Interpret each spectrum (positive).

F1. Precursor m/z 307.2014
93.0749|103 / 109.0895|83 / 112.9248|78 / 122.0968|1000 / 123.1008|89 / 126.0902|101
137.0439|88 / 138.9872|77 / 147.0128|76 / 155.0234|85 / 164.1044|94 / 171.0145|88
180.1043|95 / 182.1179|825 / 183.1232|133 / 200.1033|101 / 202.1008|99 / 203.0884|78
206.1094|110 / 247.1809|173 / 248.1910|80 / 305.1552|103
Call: Mass differences fit C2H4O2 to 247.1809. Main product ions: 247.1809 C15H23N2O+, 182.1179 C10H16NO2+, 126.0902 C7H12NO+, 122.0968 C8H12N+. Ion formula probably C17H27N2O3+. tR 278 s.

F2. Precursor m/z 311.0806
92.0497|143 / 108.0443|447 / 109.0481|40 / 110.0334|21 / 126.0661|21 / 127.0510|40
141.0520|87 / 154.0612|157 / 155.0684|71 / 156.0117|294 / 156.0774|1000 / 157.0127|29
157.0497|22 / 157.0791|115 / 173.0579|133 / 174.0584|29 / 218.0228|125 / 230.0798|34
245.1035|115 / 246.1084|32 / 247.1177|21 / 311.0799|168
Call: Assigned ions: 156.0117 C6H6NO2S+, 108.0443 C6H6NO+. Likely Sulfadimethoxine, COc1cc(NS(=O)(=O)c2ccc(N)cc2)nc(OC)n1 (C12H14N4O4S, [M+H]+). tR 256 s.
Ranked candidates for C12H14N4O4S [M+H]+: Sulfadimethoxine, COc1cc(NS(=O)(=O)c2ccc(N)cc2)nc(OC)n1 (0.78); sulphamoprine, COc1cc(OC)nc(NS(=O)(=O)c2ccc(N)cc2)n1 (0.09); Sulfadoxine, COc1ncnc(NS(=O)(=O)c2ccc(N)cc2)c1OC (0.05); not listed (0.08)

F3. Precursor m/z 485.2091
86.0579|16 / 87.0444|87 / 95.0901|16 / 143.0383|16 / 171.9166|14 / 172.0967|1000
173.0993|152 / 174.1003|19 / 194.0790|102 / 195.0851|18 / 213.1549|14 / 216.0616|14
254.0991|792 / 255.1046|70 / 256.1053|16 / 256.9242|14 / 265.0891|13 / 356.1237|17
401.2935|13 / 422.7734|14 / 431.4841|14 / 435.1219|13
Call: Main product ions: 254.0991 C10H17NNaO5+, 194.0790 C8H13NNaO3+, 172.0967 C8H14NO3+, 87.0444 C4H7O2+. Ion formula probably C20H34N2NaO10+. Class: Carboxylic acids and derivatives. tR 184 s.

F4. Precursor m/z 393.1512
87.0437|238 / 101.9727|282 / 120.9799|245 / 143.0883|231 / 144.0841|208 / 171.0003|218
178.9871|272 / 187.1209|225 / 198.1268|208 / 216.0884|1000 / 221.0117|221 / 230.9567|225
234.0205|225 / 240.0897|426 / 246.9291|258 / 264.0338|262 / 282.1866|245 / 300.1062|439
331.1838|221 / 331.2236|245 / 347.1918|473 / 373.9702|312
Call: Ion formula probably C16H21N6O6+. This scan alone may not settle the call. tR 189 s.

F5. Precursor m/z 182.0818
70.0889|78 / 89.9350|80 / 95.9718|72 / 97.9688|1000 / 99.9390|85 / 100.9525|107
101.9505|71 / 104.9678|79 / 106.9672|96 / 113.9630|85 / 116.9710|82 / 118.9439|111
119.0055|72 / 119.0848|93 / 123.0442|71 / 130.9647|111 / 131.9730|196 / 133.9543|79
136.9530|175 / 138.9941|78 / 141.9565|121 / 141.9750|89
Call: Ion formula probably C9H12NO3+. This scan alone may not settle the call. Much of the strong signal is not assigned to this ion. tR 26 s.

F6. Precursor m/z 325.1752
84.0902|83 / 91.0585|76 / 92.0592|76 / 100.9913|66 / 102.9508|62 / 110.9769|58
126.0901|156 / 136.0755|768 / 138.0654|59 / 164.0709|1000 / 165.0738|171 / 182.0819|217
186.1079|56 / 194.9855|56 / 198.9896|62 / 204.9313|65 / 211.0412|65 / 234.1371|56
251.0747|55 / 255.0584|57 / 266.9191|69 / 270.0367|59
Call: Fragments: 164.0709 C9H10NO2+, 136.0755 C8H10NO+. Ion formula probably C16H25N2O5+. tR 211 s.

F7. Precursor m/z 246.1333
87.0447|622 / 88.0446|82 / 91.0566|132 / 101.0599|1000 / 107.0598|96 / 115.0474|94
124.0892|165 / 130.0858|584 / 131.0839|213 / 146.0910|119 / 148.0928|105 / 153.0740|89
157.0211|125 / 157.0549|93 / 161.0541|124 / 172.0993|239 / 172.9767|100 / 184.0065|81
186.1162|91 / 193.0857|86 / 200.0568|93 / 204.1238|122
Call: Mass differences fit C2H2O to 204.1238. Main product ions: 130.0858 C6H12NO2+, 101.0599 C5H9O2+, 87.0447 C4H7O2+. Ion formula probably C11H20NO5+. tR 219 s.

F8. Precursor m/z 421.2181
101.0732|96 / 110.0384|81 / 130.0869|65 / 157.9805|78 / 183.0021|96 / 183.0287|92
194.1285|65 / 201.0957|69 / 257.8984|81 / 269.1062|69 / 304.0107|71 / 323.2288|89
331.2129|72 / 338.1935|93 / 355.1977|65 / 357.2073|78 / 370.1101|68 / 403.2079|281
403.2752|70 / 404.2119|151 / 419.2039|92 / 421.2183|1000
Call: Mass differences fit H2O to 403.2079. Ion formula probably C21H34NaO7+. This scan alone may not settle the call. tR 172 s.

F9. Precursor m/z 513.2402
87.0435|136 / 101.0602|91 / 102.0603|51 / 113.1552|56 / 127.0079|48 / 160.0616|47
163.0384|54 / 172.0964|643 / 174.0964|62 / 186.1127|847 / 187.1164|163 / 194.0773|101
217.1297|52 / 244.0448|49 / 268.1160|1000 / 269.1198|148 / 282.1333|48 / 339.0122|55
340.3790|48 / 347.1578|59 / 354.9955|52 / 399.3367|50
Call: Assigned ions: 194.0773 C8H13NNaO3+, 186.1127 C9H16NO3+, 172.0964 C8H14NO3+, 87.0435 C4H7O2+. Ion formula probably C22H38N2NaO10+. tR 218 s.

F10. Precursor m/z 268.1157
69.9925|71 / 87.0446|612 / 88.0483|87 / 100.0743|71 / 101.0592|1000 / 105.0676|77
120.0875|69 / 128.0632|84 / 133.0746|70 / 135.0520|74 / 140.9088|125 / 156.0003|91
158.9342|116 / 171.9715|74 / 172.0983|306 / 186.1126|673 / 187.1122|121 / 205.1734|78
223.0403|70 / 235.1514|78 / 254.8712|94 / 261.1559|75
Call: Ion formula probably C11H19NNaO5+. This ion alone may not settle the call. tR 217 s.

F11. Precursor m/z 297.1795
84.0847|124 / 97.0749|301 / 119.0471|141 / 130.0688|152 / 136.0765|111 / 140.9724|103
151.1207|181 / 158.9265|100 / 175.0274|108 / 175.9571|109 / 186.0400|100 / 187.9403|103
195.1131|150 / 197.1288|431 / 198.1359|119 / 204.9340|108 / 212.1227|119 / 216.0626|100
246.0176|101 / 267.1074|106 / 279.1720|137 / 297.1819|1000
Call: Mass differences fit C6H10O4 to 151.1207. Ion formula probably C15H25N2O4+. This scan alone may not settle the call. tR 175 s.

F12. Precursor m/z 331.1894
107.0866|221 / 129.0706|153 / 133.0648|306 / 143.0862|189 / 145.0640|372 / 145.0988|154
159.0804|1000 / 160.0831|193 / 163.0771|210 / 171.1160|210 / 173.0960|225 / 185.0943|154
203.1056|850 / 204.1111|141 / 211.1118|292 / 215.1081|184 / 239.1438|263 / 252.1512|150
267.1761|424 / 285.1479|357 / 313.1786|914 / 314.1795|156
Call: Mass differences fit H2O to 313.1786, C2H6O to 285.1479. Fragment formulas: 313.1786 C20H25O3+, 285.1479 C18H21O3+, 203.1056 C13H15O2+, 159.0804 C11H11O+, 145.0640 C10H9O+, 133.0648 C9H9O+. [M+H]+ of C20H26O4; probably 15-Hydroxy-7-oxodehydroabietic acid, CC(C)(O)c1ccc2c(c1)C(=O)CC1C(C)(C(=O)O)CCCC21C or a near isomer. Class: Prenol lipids. tR 307 s.
Ranked candidates for C20H26O4 [M+H]+: 15-Hydroxy-7-oxodehydroabietic acid, CC(C)(O)c1ccc2c(c1)C(=O)CC1C(C)(C(=O)O)CCCC21C (0.46); CC(CO)c1ccc2c(c1)C(=O)CC1C(C)(C(=O)O)CCCC21C (in silico) (0.03); not listed (0.51)

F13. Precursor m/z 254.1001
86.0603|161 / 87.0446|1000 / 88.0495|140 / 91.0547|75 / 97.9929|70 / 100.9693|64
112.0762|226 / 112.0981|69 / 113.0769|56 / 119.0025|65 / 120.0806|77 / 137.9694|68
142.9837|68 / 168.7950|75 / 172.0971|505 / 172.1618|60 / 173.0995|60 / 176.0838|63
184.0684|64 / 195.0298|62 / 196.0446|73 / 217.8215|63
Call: Ion formula probably C10H17NNaO5+. This ion alone may not settle the call. tR 184 s.

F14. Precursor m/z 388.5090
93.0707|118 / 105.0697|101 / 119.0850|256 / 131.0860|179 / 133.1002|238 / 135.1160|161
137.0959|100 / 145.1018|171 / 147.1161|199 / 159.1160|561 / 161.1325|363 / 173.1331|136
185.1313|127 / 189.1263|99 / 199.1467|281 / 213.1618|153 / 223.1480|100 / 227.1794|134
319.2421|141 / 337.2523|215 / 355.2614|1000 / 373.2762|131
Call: Small ions: 173.1331 C13H17+, 161.1325 C12H17+, 145.1018 C11H13+, 131.0860 C10H11+, 119.0850 C9H11+, 105.0697 C8H9+, 93.0707 C7H9+. Formula: undetermined. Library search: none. tR 311 s.

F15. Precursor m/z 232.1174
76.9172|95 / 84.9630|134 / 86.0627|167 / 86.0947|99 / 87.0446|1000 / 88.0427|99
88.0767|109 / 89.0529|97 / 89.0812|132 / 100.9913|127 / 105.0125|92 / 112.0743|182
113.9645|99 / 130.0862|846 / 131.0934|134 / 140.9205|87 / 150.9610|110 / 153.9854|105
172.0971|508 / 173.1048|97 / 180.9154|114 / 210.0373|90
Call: Mass differences fit C2H4O2 to 172.0971. Assigned ions: 172.0971 C8H14NO3+, 130.0862 C6H12NO2+, 87.0446 C4H7O2+. C10H18NO5+; most likely C10H17NO5 as [M+H]+. No structure assigned. tR 184 s.
Ranked candidates for C10H17NO5 [M+H]+: 2-[acetyl(2-acetyloxyethyl)amino]ethyl acetate, CC(=O)OCCN(CCOC(C)=O)C(C)=O (0.40); not listed (0.60)

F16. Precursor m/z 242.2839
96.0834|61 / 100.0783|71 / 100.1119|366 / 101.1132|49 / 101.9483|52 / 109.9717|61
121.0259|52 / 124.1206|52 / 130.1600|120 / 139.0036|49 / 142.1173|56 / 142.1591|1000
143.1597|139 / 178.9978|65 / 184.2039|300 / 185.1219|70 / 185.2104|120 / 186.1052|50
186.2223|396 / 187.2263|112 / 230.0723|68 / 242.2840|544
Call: Mass differences fit C4H8 to 186.2223. The ion is C16H36N+. This scan alone may not settle the call. tR 304 s.

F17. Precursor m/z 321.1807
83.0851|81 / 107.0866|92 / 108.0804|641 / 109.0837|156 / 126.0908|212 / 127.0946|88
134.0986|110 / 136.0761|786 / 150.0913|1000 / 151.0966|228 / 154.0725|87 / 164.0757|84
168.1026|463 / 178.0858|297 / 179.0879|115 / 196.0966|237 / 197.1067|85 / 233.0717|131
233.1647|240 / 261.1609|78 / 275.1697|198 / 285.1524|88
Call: Fragment formulas: 150.0913 C9H12NO+, 136.0761 C8H10NO+. C17H25N2O4+; most likely C17H24N2O4 as [M+H]+. No structure assigned. tR 254 s.

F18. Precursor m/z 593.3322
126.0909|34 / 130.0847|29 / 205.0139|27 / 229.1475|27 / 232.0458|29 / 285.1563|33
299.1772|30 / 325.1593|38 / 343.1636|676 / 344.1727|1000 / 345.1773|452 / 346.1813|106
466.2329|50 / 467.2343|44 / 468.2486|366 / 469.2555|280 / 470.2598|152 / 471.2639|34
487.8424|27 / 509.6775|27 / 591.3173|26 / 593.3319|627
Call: Fragments: 470.2598 C26H36N3O5+, 469.2555 C28H37O6+, 343.1636 C19H23N2O4+. C33H45N4O6+; most likely C33H44N4O6 as [M+H]+. No structure assigned. tR 261 s.
Ranked candidates for C33H44N4O6 [M+H]+: CCC1=C(C)C(=O)NC1CC1=NC(=Cc2[nH]c(CC3NC(=O)C(CC)C3C)c(C)c2CCC(=O)O)C(CCC(=O)O)=C1C (in silico) (0.12); CCC=C(C)C(Cc1[nH]c(C=C2N=C(CC3NC(=O)C(C)=C3CC)C(C)=C2CCC(=O)O)c(CCC(=O)O)c1C)NC=O (0.04); not listed (0.84)

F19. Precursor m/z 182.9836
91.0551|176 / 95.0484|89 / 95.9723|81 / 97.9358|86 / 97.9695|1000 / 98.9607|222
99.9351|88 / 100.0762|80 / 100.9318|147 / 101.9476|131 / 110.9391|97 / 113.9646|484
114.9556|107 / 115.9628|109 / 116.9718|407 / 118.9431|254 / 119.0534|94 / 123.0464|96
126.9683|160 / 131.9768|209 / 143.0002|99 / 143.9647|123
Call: Formula: undetermined. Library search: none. tR 29 s.

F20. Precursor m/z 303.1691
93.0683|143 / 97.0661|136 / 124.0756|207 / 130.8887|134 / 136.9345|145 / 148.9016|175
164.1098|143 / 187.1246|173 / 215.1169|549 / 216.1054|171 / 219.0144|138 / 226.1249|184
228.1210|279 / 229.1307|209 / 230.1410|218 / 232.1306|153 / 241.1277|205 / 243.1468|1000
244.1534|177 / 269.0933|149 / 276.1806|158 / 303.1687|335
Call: Mass differences fit C2H4O2 to 243.1468. Ion formula probably C17H23N2O3+. This scan alone may not settle the call. Much of the strong signal is not assigned to this ion. tR 305 s.

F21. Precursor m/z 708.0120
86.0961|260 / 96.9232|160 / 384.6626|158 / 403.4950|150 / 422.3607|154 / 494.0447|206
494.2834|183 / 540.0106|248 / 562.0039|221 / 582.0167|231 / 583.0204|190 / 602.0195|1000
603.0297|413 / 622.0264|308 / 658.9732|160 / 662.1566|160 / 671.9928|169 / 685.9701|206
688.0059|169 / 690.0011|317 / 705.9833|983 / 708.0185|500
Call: Mass differences fit H2O to 690.0011, HF to 688.0059, 2 H2O to 671.9928. Small ions: 86.0961 C5H12N+. Formula: undetermined. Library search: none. tR 16 s.

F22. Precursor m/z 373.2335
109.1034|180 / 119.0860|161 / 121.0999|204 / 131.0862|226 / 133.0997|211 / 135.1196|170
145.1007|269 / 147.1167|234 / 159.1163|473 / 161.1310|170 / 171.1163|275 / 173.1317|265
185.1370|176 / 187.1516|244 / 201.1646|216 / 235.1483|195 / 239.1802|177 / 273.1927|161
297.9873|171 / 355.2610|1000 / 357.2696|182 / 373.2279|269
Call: Ion formula probably C18H33N2O6+. This spectrum alone may not be enough to confirm it. tR 287 s.

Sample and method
The study covers: Homo sapiens, Rattus norvegicus
MS platform: maXis
Preparation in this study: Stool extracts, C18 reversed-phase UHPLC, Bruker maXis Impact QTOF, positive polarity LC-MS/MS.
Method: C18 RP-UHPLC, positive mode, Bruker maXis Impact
Material: stool
Project: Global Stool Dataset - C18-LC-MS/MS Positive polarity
